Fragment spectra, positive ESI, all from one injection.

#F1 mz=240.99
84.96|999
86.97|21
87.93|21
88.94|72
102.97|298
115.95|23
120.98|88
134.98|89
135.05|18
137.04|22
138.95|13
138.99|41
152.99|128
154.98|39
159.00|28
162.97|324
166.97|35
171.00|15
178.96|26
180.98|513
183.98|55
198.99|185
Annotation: Likely inorganic or metal-containing ion. (p = 0.80). RT 0.6 min.

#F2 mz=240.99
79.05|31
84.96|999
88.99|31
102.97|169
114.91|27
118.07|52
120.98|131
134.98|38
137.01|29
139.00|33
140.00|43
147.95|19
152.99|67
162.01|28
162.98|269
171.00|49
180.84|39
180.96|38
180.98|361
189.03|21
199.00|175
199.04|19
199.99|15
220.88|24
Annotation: Likely inorganic or metal-containing ion. (p = 0.80). RT 0.6 min.

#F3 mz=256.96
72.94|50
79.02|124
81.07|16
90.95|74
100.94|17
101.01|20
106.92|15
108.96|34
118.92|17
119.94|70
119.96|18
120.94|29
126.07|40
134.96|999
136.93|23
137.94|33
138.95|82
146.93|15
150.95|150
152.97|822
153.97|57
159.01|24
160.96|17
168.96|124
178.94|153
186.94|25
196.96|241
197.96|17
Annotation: Likely inorganic or metal-containing ion. (p = 0.80). RT 0.6 min.

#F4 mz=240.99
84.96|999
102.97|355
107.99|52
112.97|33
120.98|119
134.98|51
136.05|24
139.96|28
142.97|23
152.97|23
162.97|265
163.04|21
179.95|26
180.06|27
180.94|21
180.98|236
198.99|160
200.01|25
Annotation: Likely inorganic or metal-containing ion. (p = 0.80). RT 0.6 min.

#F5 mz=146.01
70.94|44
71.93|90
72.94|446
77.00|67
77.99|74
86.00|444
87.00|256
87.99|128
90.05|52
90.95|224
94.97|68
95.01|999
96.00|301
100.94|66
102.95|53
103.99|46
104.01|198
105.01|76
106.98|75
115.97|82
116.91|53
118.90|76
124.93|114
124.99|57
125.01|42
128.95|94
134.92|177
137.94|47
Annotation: Likely inorganic or metal-containing ion. This scan alone may not settle the call. (p = 0.78). RT 0.7 min.

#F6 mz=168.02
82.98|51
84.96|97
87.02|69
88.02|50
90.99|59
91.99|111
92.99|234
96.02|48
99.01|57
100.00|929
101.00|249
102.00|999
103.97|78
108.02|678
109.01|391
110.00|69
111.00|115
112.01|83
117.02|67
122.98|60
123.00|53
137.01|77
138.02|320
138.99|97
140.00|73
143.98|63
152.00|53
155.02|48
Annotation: Reads as magnesium adduct ion (MgC5H8N2OS+). (p = 0.67). RT 0.7 min.

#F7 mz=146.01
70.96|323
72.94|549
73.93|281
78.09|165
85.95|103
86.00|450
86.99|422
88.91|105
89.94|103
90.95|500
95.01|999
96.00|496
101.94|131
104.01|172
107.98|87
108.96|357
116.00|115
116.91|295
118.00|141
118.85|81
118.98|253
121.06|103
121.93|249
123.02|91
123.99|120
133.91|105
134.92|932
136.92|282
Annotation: Likely inorganic or metal-containing ion. (p = 0.80). RT 0.7 min.

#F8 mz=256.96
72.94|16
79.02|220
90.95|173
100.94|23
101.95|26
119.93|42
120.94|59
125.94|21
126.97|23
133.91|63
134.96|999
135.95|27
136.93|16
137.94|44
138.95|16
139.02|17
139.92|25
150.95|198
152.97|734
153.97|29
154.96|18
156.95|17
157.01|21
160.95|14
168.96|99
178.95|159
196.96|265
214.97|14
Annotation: Likely inorganic or metal-containing ion. (p = 0.80). RT 0.8 min.

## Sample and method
Mass spectrometer: Maxis II HD Bruker q-TOF
Sample: run type: standard
Study: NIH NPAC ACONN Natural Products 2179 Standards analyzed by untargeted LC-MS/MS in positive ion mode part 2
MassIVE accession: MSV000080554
